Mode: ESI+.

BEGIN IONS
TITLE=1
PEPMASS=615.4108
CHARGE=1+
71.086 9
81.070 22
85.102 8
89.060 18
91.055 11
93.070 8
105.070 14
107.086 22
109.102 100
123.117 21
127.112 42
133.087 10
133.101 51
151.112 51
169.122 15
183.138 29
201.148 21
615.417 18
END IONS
Formula candidates: C33H59O10+, score 0.65. If right, neutral C33H58O10, [M+H]+. Assuming C33H59O10+: fragment formulas: 151.112 C10H15O+, 133.101 C10H13+, 109.102 C8H13+. Elutes at 786 s.

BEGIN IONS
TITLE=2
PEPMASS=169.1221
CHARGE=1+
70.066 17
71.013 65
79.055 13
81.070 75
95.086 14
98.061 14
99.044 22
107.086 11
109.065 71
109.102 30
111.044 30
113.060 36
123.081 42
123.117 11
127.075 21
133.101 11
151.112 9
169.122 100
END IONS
Neutral losses: C3H6 to 127.075, C2H6O to 123.081, C4H8 to 113.060, C2H4O2 to 109.102. Fragments with one fitting formula: 123.081 C8H11O+, 109.065 C7H9O+, 81.070 C6H9+. Elutes at 768 s.

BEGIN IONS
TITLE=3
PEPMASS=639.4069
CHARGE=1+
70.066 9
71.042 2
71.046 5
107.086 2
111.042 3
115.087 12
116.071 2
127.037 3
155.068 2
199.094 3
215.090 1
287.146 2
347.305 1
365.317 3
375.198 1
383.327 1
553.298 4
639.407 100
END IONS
Fragments with one fitting formula: 116.071 C5H10NO2+, 115.087 C5H11N2O+, 107.086 C8H11+. Elutes at 767 s.

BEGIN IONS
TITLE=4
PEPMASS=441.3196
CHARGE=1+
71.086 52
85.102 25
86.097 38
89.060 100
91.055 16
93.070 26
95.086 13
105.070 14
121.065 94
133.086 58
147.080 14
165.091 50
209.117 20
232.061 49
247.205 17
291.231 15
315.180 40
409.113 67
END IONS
Fragments with one fitting formula: 133.086 C6H13O3+, 121.065 C8H9O+, 89.060 C4H9O2+. Elutes at 776 s.

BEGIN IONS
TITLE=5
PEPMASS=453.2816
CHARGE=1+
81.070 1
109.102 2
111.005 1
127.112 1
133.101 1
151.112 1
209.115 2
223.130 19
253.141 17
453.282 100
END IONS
Fragment formulas: 253.141 C12H22NaO4+, 223.130 C11H20NaO3+, 209.115 C10H18NaO3+, 109.102 C8H13+. C23H42NaO7+; most likely C23H42O7 as [M+Na]+. No structure assigned. Elutes at 784 s.

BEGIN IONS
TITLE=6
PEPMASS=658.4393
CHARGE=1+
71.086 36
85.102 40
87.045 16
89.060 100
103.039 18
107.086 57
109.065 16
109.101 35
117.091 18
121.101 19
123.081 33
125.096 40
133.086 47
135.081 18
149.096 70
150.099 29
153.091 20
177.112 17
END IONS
Fragments with one fitting formula: 149.096 C10H13O+, 107.086 C8H11+, 89.060 C4H9O2+. Elutes at 782 s.

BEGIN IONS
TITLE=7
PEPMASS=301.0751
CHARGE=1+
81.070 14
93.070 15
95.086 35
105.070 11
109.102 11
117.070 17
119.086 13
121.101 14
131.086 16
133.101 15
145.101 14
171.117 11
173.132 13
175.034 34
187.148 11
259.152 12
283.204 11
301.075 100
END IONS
Fragments with one fitting formula: 131.086 C10H11+, 117.070 C9H9+, 95.086 C7H11+. Elutes at 781 s.

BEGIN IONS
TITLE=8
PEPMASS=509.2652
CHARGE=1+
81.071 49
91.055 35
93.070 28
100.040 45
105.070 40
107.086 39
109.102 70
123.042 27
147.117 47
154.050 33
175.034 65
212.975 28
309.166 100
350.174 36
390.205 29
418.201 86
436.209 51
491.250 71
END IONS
Assigned ions: 147.117 C11H15+, 109.102 C8H13+, 107.086 C8H11+, 105.070 C8H9+, 100.040 C4H6NO2+, 81.071 C6H9+. C29H37N2O6+; most likely C29H36N2O6 as [M+H]+. No structure assigned. Elutes at 774 s.

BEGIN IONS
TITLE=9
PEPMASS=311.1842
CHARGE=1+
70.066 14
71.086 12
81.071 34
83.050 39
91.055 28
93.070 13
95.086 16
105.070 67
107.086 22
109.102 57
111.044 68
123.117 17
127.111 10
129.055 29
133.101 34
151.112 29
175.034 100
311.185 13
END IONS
Fragments with one fitting formula: 111.044 C6H7O2+, 109.102 C8H13+, 105.070 C8H9+. Elutes at 772 s.

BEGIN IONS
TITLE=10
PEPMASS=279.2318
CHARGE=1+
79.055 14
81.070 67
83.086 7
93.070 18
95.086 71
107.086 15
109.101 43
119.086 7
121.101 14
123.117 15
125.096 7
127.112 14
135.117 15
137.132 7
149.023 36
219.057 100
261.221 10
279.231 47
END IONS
Fragments: 135.117 C10H15+, 109.101 C8H13+, 107.086 C8H11+, 95.086 C7H11+, 93.070 C7H9+, 81.070 C6H9+. Ion formula C18H31O2+; adduct and structure open. Elutes at 767 s.

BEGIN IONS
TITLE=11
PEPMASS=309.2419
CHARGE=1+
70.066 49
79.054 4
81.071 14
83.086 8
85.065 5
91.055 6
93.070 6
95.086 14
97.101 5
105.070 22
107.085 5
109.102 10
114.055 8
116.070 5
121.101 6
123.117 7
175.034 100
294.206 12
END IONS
Fragments with one fitting formula: 105.070 C8H9+, 95.086 C7H11+, 81.071 C6H9+. Elutes at 782 s.

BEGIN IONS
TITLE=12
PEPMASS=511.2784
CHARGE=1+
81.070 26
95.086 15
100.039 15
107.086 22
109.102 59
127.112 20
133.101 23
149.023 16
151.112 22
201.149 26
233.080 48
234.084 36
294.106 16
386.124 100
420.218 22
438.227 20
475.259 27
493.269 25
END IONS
Fragments: 233.080 C13H13O4+, 109.102 C8H13+. C29H39N2O6+; most likely C29H38N2O6 as [M+H]+. No structure assigned. Elutes at 773 s.

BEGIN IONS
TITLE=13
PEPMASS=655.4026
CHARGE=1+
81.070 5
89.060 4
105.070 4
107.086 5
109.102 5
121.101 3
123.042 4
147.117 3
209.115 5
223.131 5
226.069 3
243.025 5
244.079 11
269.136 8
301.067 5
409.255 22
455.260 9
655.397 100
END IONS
Fragments with one fitting formula: 109.102 C8H13+, 107.086 C8H11+, 81.070 C6H9+. Elutes at 770 s.

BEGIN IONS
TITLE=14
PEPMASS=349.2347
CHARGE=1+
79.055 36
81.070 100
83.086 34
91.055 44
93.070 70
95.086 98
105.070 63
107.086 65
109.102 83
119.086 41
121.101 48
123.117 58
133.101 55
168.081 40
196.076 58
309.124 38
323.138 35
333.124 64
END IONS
Fragments with one fitting formula: 109.102 C8H13+, 95.086 C7H11+, 81.070 C6H9+. Elutes at 756 s.

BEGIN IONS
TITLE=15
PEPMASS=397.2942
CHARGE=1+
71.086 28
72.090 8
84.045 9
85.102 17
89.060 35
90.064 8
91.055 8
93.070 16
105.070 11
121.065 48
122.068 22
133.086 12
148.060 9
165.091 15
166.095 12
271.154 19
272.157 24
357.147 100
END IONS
Main product ions: 271.154 C14H23O5+, 121.065 C8H9O+, 71.086 C5H11+. C23H41O5+; most likely C23H40O5 as [M+H]+. No structure assigned. Elutes at 777 s.
Ranked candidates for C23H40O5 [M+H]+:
- nonoxynol 4, CCCCCCCCCc1ccc(OCCOCCOCCOCCO)cc1 28%
- CCCCCCC(C)(C)c1ccc(OCCOCCOCCOCCO)cc1 9%
- none of these 63%

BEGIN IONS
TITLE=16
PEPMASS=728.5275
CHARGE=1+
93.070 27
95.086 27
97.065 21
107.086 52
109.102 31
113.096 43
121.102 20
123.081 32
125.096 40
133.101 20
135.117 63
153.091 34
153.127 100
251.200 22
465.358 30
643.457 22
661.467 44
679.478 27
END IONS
Formula candidates: C38H75NNaO10+, score 0.13. Fragments with one fitting formula: 153.127 C10H17O+, 135.117 C10H15+, 107.086 C8H11+. Elutes at 779 s.

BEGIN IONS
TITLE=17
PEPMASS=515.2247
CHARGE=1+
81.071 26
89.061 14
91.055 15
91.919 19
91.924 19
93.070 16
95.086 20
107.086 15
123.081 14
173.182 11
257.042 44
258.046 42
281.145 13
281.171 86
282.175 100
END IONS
Fragments: 257.042 C12H10NaO5+, 95.086 C7H11+, 81.071 C6H9+. Best ion formula, uncertain: C26H36NaO9+. Elutes at 776 s.

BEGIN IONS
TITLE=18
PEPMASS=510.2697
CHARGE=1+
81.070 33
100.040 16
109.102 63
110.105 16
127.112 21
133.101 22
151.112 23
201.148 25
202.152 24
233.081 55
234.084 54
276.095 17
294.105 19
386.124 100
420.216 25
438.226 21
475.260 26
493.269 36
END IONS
Best ion formula, uncertain: C29H37N2O6+. The selected precursor is its M+1 isotope peak. Elutes at 774 s.

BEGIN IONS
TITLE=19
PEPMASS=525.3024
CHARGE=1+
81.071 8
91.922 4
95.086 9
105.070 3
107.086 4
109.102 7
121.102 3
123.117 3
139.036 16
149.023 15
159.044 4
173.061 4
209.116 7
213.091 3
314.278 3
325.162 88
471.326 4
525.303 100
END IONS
Formula candidates: C26H46NaO9+, score 0.10. Fragments with one fitting formula: 109.102 C8H13+, 95.086 C7H11+. Elutes at 785 s.

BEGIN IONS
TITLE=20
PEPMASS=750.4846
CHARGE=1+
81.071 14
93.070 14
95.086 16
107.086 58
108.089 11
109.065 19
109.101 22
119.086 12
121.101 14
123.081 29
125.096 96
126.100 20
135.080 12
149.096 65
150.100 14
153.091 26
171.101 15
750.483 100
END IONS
Fragments with one fitting formula: 149.096 C10H13O+, 125.096 C8H13O+, 107.086 C8H11+. Elutes at 781 s.

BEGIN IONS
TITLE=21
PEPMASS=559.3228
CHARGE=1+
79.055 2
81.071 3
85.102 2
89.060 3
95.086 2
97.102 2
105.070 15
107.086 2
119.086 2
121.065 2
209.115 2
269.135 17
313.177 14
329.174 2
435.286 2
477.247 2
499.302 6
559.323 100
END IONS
Neutral losses: C2H4O2 to 499.302. Fragments with one fitting formula: 121.065 C8H9O+, 107.086 C8H11+, 105.070 C8H9+. Elutes at 784 s.

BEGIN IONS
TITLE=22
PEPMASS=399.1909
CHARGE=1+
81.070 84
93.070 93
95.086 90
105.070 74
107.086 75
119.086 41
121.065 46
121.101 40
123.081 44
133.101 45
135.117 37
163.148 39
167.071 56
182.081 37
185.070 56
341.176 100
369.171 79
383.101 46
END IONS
Fragments with one fitting formula: 95.086 C7H11+, 93.070 C7H9+, 81.070 C6H9+. Elutes at 751 s.

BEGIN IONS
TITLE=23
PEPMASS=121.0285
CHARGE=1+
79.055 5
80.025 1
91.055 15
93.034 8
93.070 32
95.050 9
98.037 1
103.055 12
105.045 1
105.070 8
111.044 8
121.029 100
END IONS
Ion formula C7H5O2+; adduct and structure open. Elutes at 760 s.

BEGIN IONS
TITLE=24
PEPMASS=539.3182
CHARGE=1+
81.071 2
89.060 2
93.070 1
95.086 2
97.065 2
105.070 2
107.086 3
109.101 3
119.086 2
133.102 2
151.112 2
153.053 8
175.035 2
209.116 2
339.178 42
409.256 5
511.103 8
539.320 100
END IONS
Formula candidates: C27H48NaO9+, score 0.11. Fragments with one fitting formula: 109.101 C8H13+, 107.086 C8H11+, 89.060 C4H9O2+. Elutes at 771 s.

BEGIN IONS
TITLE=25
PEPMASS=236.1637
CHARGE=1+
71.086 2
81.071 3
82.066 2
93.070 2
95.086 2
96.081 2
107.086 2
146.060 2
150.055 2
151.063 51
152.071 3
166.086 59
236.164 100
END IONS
Assigned ions: 166.086 C9H12NO2+, 152.071 C8H10NO2+, 93.070 C7H9+, 81.071 C6H9+. Tentatively Padimate A, CCCCCOC(=O)c1ccc(N(C)C)cc1 (C14H21NO2, [M+H]+). Class: Benzene and substituted derivatives. Elutes at 763 s.
Ranked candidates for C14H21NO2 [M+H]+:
- Padimate A, CCCCCOC(=O)c1ccc(N(C)C)cc1 75%
- 3-methylbutyl 3-(dimethylamino)benzoate, CC(C)CCOC(=O)c1cccc(N(C)C)c1 4%
- none of these 21%

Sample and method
Instrument: Q Exactive
Study design: Streptomyces scabiei 87.22 was grown on three media (modified MYM, YMS and OBA) and extracted with ethyl acetate. Medium-only controls were run alongside cultures to separate strain metabolites from medium background.
Extract: ethyl acetate
Run type: medium control
Medium: modified YMS agar
Title: Streptomyces scabiei 87.22 MYMm/YMSm/OBA positive and negative ionization mode
